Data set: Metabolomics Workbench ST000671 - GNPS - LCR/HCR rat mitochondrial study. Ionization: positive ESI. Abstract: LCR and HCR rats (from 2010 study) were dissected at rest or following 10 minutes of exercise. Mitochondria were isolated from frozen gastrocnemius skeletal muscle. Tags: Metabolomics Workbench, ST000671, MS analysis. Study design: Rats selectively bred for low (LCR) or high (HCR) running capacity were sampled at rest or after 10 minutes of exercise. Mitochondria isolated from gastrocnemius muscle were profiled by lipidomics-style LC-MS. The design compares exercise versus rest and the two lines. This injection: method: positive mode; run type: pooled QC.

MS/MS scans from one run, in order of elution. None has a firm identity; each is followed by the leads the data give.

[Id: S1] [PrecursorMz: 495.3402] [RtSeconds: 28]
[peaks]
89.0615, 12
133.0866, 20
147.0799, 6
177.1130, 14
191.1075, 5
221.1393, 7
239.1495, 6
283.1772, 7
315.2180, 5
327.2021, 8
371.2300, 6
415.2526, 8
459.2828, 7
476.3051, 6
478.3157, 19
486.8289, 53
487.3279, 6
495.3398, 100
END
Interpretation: Losses from the precursor: NH3 to 478.3157. Fragments with one fitting formula: 133.0866 C6H13O3+. Possible markers: 133.0866 (polyethylene glycol unit).

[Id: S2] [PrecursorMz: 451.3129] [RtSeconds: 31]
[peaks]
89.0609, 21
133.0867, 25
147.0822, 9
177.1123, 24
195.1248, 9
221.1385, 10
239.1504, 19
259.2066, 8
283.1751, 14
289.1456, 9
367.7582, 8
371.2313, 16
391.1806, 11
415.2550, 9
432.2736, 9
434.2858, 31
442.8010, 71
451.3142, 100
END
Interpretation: Losses from the precursor: NH3 to 434.2858. Fragments with one fitting formula: 133.0867 C6H13O3+. Possible markers: 133.0867 (polyethylene glycol unit).

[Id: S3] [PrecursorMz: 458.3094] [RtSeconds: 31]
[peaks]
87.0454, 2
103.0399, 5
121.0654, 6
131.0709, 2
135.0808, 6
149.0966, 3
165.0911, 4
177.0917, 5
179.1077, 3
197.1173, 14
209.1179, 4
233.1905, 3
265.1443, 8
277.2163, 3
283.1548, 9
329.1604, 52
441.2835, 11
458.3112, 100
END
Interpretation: Likely formula C24H40O7 ([M+NH4]+, ion C24H44NO7+).
Ranked candidates for C24H40O7 [M+NH4]+: CC(C)(C)CC(C)(C)c1ccc(OCCOCCOCCOCCOCC(=O)O)cc1 (in silico) 0.12; CCCCCC(C)(C)c1ccc(OCCOCCOCCOCCOCC(=O)O)cc1 0.10; not listed 0.78
Annotated peaks: 103.0399 C4H7O3+; 121.0654 C8H9O+; 131.0709 C6H11O3+; 135.0808 C9H11O+; 149.0966 C10H13O+; 165.0911 C10H13O2+; 177.0917 C11H13O2+; 179.1077 C11H15O2+; 197.1173 C11H17O3+; 209.1179 C12H17O3+; 233.1905 C16H25O+; 277.2163 C18H29O2+; 283.1548 C15H23O5+; 329.1604 C16H25O7+; 441.2835 C24H41O7+; 458.3112 precursor

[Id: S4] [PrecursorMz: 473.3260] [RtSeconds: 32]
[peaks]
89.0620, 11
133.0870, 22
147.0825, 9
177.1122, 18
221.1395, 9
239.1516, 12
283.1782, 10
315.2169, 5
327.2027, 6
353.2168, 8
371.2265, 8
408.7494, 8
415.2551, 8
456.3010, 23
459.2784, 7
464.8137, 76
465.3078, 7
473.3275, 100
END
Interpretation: Losses from the precursor: NH3 to 456.3010. Fragments with one fitting formula: 133.0870 C6H13O3+. Possible markers: 133.0870 (polyethylene glycol unit).

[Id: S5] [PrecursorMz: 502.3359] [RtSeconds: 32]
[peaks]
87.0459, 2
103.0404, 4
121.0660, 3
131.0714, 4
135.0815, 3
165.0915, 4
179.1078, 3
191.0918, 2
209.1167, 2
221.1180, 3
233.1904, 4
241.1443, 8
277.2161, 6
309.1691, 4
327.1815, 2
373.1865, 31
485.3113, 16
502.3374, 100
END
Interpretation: Tentatively CC(C)(C)CC(C)(C)c1ccc(OCCOCCOCCOCCOCCOCC(=O)O)cc1 (C26H44O8, [M+NH4]+). Likely class: Benzene and substituted derivatives.
Ranked candidates for C26H44O8 [M+NH4]+: CC(C)(C)CC(C)(C)c1ccc(OCCOCCOCCOCCOCCOCC(=O)O)cc1 0.56; CCCCCCCCc1ccc(OCCOCCOCCOCCOCCOCC(=O)O)cc1 0.09; CCCCCC(C)(C)c1ccc(OCCOCCOCCOCCOCCOCC(=O)O)cc1 0.08; not listed 0.27
Annotated peaks: 131.0714 C6H11O3+; 135.0815 C9H11O+; 165.0915 C10H13O2+; 179.1078 C11H15O2+; 191.0918 C8H15O5+; 209.1167 C12H17O3+; 221.1180 C13H17O3+; 233.1904 C16H25O+; 241.1443 C13H21O4+; 277.2161 C18H29O2+; 327.1815 C17H27O6+; 373.1865 C18H29O8+; 485.3113 C26H45O8+; 502.3374 precursor

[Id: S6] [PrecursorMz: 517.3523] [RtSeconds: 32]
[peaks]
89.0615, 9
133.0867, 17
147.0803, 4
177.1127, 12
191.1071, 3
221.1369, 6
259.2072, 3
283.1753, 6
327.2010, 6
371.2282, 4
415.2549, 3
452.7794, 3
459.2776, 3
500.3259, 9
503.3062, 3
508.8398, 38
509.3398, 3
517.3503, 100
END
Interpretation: Losses from the precursor: NH3 to 500.3259. Fragments with one fitting formula: 133.0867 C6H13O3+. Possible markers: 133.0867 (polyethylene glycol unit).

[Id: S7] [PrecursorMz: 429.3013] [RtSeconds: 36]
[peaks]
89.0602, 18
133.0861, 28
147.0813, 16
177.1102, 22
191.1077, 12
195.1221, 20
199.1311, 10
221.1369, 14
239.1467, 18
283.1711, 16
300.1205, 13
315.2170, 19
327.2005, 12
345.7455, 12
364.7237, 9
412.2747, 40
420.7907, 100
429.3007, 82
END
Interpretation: Losses from the precursor: NH3 to 412.2747. Fragments with one fitting formula: 89.0602 C4H9O2+. Possible markers: 89.0602 (polyethylene glycol unit).

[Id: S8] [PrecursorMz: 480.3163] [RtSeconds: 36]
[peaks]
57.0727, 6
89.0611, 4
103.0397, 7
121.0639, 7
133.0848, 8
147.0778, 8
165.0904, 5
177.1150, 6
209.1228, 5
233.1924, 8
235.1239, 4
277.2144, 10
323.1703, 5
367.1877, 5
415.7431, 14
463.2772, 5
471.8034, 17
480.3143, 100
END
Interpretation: Fragments with one fitting formula: 103.0397 C4H7O3+.

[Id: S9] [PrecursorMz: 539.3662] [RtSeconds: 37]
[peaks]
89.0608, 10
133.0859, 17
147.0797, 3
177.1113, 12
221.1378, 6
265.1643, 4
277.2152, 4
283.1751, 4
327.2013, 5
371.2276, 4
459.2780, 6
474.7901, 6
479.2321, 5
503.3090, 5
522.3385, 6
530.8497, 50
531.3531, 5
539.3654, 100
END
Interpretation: Losses from the precursor: NH3 to 522.3385. Fragments with one fitting formula: 89.0608 C4H9O2+. Possible markers: 89.0608 (polyethylene glycol unit).

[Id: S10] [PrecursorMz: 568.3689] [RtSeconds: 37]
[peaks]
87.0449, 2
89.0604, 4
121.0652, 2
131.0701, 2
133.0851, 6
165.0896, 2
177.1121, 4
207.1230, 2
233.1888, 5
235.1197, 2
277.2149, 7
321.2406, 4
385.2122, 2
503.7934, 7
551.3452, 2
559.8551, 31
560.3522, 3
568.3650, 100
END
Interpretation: Fragments with one fitting formula: 121.0652 C8H9O+, 89.0604 C4H9O2+, 87.0449 C4H7O2+.

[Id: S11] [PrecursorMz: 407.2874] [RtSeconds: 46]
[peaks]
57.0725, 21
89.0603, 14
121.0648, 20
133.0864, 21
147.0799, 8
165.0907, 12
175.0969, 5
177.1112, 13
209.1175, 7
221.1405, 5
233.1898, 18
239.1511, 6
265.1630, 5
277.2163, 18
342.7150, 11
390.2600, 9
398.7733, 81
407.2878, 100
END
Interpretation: Losses from the precursor: NH3 to 390.2600. Fragments with one fitting formula: 133.0864 C6H13O3+, 89.0603 C4H9O2+. Possible markers: 133.0864 (polyethylene glycol unit), 89.0603 (polyethylene glycol unit).

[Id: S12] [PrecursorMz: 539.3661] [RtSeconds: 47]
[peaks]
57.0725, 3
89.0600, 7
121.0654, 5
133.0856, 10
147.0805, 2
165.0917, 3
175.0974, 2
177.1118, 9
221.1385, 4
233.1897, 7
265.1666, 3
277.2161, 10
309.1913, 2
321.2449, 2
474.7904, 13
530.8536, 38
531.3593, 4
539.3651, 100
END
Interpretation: Fragments with one fitting formula: 121.0654 C8H9O+, 89.0600 C4H9O2+. Possible markers: 89.0600 (polyethylene glycol unit).

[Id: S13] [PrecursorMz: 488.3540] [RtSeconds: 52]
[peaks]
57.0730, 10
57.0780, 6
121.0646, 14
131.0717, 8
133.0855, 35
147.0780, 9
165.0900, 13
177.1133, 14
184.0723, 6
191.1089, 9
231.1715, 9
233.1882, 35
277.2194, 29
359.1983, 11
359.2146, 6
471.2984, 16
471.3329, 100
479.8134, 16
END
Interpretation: Tentatively CC(C)(C)CC(C)(C)c1ccc(OCCOCCOCCOCCOCCOCCO)cc1 (C26H46O7, [M+NH4]+). This scan alone may not settle the call.
Ranked candidates for C26H46O7 [M+NH4]+: CC(C)(C)CC(C)(C)c1ccc(OCCOCCOCCOCCOCCOCCO)cc1 0.51; not listed 0.49
Annotated peaks: 121.0646 C8H9O+; 471.3329 C26H47O7+

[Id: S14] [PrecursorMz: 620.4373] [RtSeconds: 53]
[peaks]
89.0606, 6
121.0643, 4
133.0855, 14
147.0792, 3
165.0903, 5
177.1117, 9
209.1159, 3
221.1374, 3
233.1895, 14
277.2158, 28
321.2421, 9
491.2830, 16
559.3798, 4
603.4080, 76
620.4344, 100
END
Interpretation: Tentatively Igepal CA, CC(C)(C)CC(C)(C)c1ccc(OCCOCCOCCOCCOCCOCCOCCOCCOCCO)cc1 (C32H58O10, [M+NH4]+). Likely class: Benzene and substituted derivatives.
Ranked candidates for C32H58O10 [M+NH4]+: Igepal CA, CC(C)(C)CC(C)(C)c1ccc(OCCOCCOCCOCCOCCOCCOCCOCCOCCO)cc1 0.56; CCCCCCCCc1ccc(OCCOCCOCCOCCOCCOCCOCCOCCOCCO)cc1 0.13; not listed 0.31
Annotated peaks: 89.0606 C4H9O2+; 121.0643 C8H9O+; 133.0855 C6H13O3+; 165.0903 C10H13O2+; 177.1117 C8H17O4+; 221.1374 C10H21O5+; 233.1895 C16H25O+; 277.2158 C18H29O2+; 321.2421 C20H33O3+; 491.2830 C24H43O10+; 603.4080 C32H59O10+; 620.4344 precursor

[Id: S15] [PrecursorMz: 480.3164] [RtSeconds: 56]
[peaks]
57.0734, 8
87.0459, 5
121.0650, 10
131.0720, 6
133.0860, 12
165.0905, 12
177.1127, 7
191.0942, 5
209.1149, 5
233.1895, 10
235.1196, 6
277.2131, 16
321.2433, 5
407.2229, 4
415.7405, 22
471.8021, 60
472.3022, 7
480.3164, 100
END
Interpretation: Not annotated.

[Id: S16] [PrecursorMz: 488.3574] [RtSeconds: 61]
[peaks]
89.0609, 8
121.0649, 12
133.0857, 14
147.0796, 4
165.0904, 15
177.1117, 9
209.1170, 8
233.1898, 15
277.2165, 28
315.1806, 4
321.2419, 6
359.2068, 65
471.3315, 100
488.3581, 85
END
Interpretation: [M+NH4]+ of C26H46O7; a weak lead is CC(C)(C)CC(C)(C)c1ccc(OCCOCCOCCOCCOCCOCCO)cc1 or something close to it. Likely class: Benzene and substituted derivatives.
Ranked candidates for C26H46O7 [M+NH4]+: CC(C)(C)CC(C)(C)c1ccc(OCCOCCOCCOCCOCCOCCO)cc1 0.46; not listed 0.54
Annotated peaks: 121.0649 C8H9O+; 147.0796 C10H11O+; 165.0904 C10H13O2+; 209.1170 C12H17O3+; 233.1898 C16H25O+; 315.1806 C16H27O6+; 359.2068 C18H31O7+; 471.3315 C26H47O7+; 488.3581 precursor

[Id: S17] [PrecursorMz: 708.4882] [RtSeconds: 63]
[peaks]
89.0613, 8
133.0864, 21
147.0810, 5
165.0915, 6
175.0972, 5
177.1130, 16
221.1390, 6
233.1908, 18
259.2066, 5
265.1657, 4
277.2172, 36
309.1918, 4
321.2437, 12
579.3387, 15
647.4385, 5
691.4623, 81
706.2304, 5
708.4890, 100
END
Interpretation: Tentatively Octoxynol-11, CC(C)(C)CC(C)(C)c1ccc(OCCOCCOCCOCCOCCOCCOCCOCCOCCOCCOCCO)cc1 (C36H66O12, [M+NH4]+). Likely class: Benzene and substituted derivatives.
Ranked candidates for C36H66O12 [M+NH4]+: Octoxynol-11, CC(C)(C)CC(C)(C)c1ccc(OCCOCCOCCOCCOCCOCCOCCOCCOCCOCCOCCO)cc1 0.56; CCCCCCCCc1ccc(OCCOCCOCCOCCOCCOCCOCCOCCOCCOCCOCCO)cc1 0.08; not listed 0.36
Annotated peaks: 133.0864 C6H13O3+; 147.0810 C10H11O+; 165.0915 C10H13O2+; 175.0972 C8H15O4+; 177.1130 C8H17O4+; 221.1390 C10H21O5+; 233.1908 C16H25O+; 259.2066 C18H27O+; 265.1657 C12H25O6+; 277.2172 C18H29O2+; 309.1918 C14H29O7+; 321.2437 C20H33O3+; 579.3387 C28H51O12+; 647.4385 C34H63O11+; 691.4623 C36H67O12+; 708.4890 precursor

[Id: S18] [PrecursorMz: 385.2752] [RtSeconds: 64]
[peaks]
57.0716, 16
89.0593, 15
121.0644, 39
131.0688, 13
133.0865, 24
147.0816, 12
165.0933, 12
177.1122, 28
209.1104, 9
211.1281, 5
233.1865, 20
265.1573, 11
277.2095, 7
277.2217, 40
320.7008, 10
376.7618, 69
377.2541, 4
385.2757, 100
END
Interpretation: Fragments with one fitting formula: 133.0865 C6H13O3+, 89.0593 C4H9O2+. Possible markers: 133.0865 (polyethylene glycol unit), 89.0593 (polyethylene glycol unit).

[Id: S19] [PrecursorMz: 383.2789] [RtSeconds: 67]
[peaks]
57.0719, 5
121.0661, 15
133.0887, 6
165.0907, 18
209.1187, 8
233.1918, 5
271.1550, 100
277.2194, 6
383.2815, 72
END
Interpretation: Likely Triton X-45(n=4), CC(C)(C)CC(C)(C)c1ccc(OCCOCCOCCOCCO)cc1 (C22H38O5, [M+H]+). Likely class: Benzene and substituted derivatives.
Ranked candidates for C22H38O5 [M+H]+: Triton X-45(n=4), CC(C)(C)CC(C)(C)c1ccc(OCCOCCOCCOCCO)cc1 0.75; not listed 0.25
Annotated peaks: 165.0907 C10H13O2+; 209.1187 C12H17O3+; 271.1550 C14H23O5+ (piece *c1ccc(OCCOCCOCCOCCO)cc1); 383.2815 precursor

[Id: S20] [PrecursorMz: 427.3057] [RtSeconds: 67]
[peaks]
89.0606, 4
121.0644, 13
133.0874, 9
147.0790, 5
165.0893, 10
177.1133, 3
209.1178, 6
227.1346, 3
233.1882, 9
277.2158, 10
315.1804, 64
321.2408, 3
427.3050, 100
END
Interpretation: Likely CC(C)(C)CC(C)(C)c1ccc(OCCOCCOCCOCCOCCO)cc1 (C24H42O6, [M+H]+). Likely class: Benzene and substituted derivatives.
Ranked candidates for C24H42O6 [M+H]+: CC(C)(C)CC(C)(C)c1ccc(OCCOCCOCCOCCOCCO)cc1 0.71; not listed 0.29
Annotated peaks: 121.0644 C8H9O+; 209.1178 C12H17O3+; 277.2158 C18H29O2+ (piece *CCOCCOc1ccc(C(C)(C)CC(C)(C)C)cc1); 315.1804 C16H27O6+ (piece *c1ccc(OCCOCCOCCOCCOCCO)cc1); 321.2408 C20H33O3+ (piece *CCOCCOCCOc1ccc(C(C)(C)CC(C)(C)C)cc1); 427.3050 precursor

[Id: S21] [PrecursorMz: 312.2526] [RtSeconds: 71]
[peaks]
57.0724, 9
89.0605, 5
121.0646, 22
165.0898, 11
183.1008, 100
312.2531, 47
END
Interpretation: Likely NP-40, CC(C)(C)CC(C)(C)c1ccc(OCCOCCO)cc1 (C18H30O3, [M+NH4]+).
Ranked candidates for C18H30O3 [M+NH4]+: NP-40, CC(C)(C)CC(C)(C)c1ccc(OCCOCCO)cc1 0.75; not listed 0.25
Annotated peaks: 121.0646 C8H9O+; 183.1008 C10H15O3+ (piece *c1ccc(OCCOCCO)cc1); 312.2531 precursor

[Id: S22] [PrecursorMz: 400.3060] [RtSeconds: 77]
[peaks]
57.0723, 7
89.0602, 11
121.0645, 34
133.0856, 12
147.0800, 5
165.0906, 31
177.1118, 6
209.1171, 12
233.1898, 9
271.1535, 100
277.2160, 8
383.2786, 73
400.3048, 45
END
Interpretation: [M+NH4]+ of C22H38O5; a weak lead is Triton X-45(n=4), CC(C)(C)CC(C)(C)c1ccc(OCCOCCOCCOCCO)cc1 or something close to it. Likely class: Benzene and substituted derivatives.
Ranked candidates for C22H38O5 [M+NH4]+: Triton X-45(n=4), CC(C)(C)CC(C)(C)c1ccc(OCCOCCOCCOCCO)cc1 0.40; CCCCCC(C)(C)c1ccc(OCCOCCOCCOCCO)cc1 0.03; not listed 0.57
Annotated peaks: 121.0645 C8H9O+; 147.0800 C10H11O+; 165.0906 C10H13O2+; 209.1171 C12H17O3+; 271.1535 C14H23O5+; 383.2786 C22H39O5+; 400.3048 precursor

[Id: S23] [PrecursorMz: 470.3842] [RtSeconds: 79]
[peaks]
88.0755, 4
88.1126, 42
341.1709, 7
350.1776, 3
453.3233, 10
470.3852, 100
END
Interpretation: Fragments with one fitting formula: 88.1126 C5H14N+, 88.0755 C4H10NO+. Tentative formulas, best first: C27H52NO5+ (52% of fragment height).

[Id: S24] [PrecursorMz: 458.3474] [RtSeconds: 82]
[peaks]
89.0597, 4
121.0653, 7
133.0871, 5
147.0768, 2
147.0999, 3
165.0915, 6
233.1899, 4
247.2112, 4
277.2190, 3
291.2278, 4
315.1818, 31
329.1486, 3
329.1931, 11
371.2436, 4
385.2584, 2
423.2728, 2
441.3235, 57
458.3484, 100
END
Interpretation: Tentatively COCCOCCOCCOCCOCCOc1ccc(C(C)(C)CC(C)(C)C)cc1 (C25H44O6, [M+NH4]+). Likely class: Benzene and substituted derivatives.
Ranked candidates for C25H44O6 [M+NH4]+: COCCOCCOCCOCCOCCOc1ccc(C(C)(C)CC(C)(C)C)cc1 0.56; CCCCCCC(C)(C)c1ccc(OCCOCCOCCOCCOCCO)cc1 0.04; CCC(C)(C)CC(C)(C)c1ccc(OCCOCCOCCOCCOCCO)cc1 (in silico) 0.03; not listed 0.37
Annotated peaks: 121.0653 C8H9O+; 165.0915 C10H13O2+; 233.1899 C16H25O+; 315.1818 C16H27O6+; 371.2436 C20H35O6+; 385.2584 C21H37O6+; 441.3235 C25H45O6+; 458.3484 precursor

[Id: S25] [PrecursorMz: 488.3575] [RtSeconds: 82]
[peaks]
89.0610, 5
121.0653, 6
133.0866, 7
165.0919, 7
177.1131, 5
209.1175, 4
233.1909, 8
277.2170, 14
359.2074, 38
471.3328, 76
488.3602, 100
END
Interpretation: [M+NH4]+ of C26H46O7; a weak lead is CC(C)(C)CC(C)(C)c1ccc(OCCOCCOCCOCCOCCOCCO)cc1 or something close to it. Likely class: Benzene and substituted derivatives.
Ranked candidates for C26H46O7 [M+NH4]+: CC(C)(C)CC(C)(C)c1ccc(OCCOCCOCCOCCOCCOCCO)cc1 0.46; not listed 0.54
Annotated peaks: 121.0653 C8H9O+; 165.0919 C10H13O2+; 209.1175 C12H17O3+; 233.1909 C16H25O+; 359.2074 C18H31O7+; 471.3328 C26H47O7+; 488.3602 precursor
